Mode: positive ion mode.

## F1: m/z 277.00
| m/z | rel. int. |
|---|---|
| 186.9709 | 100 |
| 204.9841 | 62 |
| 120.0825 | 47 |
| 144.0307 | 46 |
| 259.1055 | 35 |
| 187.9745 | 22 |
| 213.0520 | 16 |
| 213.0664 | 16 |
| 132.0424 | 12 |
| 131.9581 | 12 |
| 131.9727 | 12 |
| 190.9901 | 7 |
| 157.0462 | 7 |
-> Reads as inorganic or metal-containing ion. A better scan would help confirm this. RT 5.0 min.

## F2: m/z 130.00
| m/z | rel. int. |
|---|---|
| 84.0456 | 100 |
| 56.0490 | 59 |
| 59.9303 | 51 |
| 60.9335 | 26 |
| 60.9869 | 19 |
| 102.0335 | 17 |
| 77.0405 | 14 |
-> Reads as inorganic or metal-containing ion. A better scan would help confirm this. RT 5.0 min.

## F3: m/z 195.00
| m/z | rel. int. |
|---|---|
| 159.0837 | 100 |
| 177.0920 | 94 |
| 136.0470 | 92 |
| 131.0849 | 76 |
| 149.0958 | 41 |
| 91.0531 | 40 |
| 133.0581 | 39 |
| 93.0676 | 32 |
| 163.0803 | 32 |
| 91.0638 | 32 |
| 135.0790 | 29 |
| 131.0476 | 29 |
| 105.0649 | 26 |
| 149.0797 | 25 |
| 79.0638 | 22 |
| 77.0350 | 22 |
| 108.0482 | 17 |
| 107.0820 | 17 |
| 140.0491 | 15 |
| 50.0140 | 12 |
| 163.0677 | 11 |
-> Formula: undetermined. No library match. RT 5.0 min.

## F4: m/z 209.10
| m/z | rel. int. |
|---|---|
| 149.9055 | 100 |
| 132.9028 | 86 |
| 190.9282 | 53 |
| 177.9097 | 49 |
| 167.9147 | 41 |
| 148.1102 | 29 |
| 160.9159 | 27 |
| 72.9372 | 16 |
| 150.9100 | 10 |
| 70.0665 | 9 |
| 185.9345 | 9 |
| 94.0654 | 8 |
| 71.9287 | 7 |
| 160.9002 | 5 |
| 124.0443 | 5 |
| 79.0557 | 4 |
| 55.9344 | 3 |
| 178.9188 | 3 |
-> Reads as inorganic or metal-containing ion. RT 5.0 min.

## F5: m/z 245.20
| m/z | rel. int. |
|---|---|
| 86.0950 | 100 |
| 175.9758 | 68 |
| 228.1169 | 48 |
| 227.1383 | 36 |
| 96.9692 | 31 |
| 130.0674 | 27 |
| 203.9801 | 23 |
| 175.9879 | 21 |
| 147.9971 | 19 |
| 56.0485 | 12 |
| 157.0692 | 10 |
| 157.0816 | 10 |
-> Reads as inorganic or metal-containing ion. A better scan would help confirm this. RT 5.0 min.

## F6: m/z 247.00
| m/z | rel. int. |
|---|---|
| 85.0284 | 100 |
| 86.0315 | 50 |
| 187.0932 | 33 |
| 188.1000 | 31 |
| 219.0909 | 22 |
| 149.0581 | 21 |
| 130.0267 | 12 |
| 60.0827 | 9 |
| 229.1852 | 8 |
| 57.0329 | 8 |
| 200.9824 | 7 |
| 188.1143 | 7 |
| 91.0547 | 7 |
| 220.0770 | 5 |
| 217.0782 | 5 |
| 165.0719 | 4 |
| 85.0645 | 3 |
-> Reads as inorganic or metal-containing ion. A better scan would help confirm this. RT 5.0 min.

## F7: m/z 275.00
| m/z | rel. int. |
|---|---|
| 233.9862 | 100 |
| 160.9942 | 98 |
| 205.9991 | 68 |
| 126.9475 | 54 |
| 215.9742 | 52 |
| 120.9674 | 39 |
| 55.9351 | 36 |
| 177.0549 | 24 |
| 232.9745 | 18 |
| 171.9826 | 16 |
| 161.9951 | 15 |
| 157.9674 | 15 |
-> Reads as inorganic or metal-containing ion. A better scan would help confirm this. RT 5.0 min.

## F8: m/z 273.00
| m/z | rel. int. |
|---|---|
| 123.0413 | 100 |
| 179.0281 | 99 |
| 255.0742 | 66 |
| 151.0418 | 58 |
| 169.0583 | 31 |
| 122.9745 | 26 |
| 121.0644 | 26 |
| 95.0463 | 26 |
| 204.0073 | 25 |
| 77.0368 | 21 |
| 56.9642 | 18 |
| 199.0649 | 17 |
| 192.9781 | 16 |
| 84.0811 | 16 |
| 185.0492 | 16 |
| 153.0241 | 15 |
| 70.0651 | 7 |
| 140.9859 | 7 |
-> Reads as inorganic or metal-containing ion. A better scan would help confirm this. RT 5.0 min.

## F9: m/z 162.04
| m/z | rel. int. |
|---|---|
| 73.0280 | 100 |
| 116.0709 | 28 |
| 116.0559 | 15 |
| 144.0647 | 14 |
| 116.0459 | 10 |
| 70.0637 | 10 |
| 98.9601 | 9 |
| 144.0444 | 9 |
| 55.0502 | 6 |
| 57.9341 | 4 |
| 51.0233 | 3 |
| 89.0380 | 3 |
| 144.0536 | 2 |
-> Fragments with one fitting formula: 73.0280 C3H5O2+. Formula: undetermined. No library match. RT 5.0 min.

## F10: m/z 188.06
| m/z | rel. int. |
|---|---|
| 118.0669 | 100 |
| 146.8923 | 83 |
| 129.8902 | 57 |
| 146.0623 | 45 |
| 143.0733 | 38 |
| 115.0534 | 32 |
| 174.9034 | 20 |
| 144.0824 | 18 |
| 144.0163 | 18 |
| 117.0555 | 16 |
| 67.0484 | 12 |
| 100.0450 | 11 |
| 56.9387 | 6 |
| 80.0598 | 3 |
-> Reads as inorganic or metal-containing ion. A better scan would help confirm this. RT 5.0 min.

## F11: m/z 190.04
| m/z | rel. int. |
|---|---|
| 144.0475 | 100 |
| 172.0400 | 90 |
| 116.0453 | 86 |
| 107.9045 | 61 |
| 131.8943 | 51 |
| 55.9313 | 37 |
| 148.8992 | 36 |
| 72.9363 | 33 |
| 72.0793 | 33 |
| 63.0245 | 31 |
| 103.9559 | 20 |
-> Reads as inorganic or metal-containing ion. A better scan would help confirm this. RT 5.0 min.

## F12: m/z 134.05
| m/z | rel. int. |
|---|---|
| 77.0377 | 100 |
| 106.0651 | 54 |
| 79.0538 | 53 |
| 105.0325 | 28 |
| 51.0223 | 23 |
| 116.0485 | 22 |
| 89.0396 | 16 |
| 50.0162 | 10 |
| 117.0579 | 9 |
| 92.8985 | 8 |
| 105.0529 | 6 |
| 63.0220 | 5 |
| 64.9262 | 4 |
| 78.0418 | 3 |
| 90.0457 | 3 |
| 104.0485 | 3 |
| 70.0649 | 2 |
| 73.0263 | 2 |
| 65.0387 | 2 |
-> Reads as inorganic or metal-containing ion. A better scan would help confirm this. RT 5.0 min.

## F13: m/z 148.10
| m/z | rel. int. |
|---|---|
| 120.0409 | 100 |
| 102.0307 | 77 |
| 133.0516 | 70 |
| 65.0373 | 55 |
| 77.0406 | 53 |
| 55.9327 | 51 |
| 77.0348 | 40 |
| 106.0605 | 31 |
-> Reads as inorganic or metal-containing ion. A better scan would help confirm this. RT 5.0 min.

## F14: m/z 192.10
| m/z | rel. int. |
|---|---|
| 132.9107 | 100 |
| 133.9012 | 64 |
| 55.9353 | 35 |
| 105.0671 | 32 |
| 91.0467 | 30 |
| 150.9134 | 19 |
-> Reads as inorganic or metal-containing ion. A better scan would help confirm this. RT 5.0 min.

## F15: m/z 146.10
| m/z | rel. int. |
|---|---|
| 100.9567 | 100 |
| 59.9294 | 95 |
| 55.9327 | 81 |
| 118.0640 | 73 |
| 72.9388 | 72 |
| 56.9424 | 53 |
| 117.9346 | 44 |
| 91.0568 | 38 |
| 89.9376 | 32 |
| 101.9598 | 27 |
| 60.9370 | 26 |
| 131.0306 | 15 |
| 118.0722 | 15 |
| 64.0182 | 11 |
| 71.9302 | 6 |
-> Reads as inorganic or metal-containing ion. RT 5.0 min.

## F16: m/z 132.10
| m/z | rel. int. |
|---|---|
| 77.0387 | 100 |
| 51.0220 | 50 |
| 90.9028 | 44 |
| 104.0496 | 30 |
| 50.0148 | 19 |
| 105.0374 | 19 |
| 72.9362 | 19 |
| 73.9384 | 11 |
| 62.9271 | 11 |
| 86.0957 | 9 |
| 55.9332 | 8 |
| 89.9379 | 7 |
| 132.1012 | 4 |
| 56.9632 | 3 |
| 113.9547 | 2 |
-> Formula: undetermined. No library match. The spectrum may be mixed. RT 5.0 min.

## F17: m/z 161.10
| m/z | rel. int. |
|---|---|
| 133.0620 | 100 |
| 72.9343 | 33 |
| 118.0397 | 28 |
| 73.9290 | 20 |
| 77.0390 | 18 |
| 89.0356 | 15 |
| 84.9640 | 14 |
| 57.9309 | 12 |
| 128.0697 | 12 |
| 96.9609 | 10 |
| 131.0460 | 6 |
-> Reads as inorganic or metal-containing ion. A better scan would help confirm this. RT 5.0 min.

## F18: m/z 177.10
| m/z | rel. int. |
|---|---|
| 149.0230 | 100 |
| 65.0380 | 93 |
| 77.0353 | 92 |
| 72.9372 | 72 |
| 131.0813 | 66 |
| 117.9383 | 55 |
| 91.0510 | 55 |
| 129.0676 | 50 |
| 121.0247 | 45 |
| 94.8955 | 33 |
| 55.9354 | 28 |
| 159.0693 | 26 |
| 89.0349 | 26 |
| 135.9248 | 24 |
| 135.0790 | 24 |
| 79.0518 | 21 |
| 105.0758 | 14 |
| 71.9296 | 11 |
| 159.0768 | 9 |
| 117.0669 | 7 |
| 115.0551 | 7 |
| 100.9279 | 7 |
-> Fragments with one fitting formula: 131.0813 C5H11N2O2+. Formula: undetermined. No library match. RT 5.0 min.

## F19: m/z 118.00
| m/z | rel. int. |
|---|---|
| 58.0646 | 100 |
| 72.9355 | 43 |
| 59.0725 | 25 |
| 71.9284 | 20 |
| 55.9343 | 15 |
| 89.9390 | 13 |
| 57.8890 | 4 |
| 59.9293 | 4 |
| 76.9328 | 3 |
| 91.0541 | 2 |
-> Reads as inorganic or metal-containing ion. RT 5.0 min.

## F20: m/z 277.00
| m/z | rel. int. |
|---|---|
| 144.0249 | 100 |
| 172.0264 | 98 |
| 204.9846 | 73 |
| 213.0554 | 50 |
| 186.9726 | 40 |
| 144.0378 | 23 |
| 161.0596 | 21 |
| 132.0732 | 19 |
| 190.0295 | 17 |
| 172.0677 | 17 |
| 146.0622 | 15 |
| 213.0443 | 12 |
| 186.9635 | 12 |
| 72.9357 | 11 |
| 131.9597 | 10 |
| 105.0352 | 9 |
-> Reads as inorganic or metal-containing ion. A better scan would help confirm this. RT 5.0 min.

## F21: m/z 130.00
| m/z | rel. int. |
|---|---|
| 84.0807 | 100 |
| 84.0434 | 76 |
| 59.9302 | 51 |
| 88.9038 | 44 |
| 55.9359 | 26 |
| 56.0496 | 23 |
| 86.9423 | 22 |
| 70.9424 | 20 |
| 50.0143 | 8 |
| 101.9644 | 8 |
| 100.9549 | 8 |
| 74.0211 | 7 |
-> Reads as inorganic or metal-containing ion. A better scan would help confirm this. RT 5.0 min.

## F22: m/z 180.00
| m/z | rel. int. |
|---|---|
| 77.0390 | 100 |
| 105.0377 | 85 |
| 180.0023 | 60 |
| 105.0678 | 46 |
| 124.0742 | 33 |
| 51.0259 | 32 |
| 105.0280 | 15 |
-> Reads as inorganic or metal-containing ion. A better scan would help confirm this. RT 5.0 min.

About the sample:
Organism or sample type: Mus musculus
Mass spectrometer: ABI Sciex 5600 TripleTOF
Treatment: none (chow diet)
Material: serum
Genotype: wild type
Title: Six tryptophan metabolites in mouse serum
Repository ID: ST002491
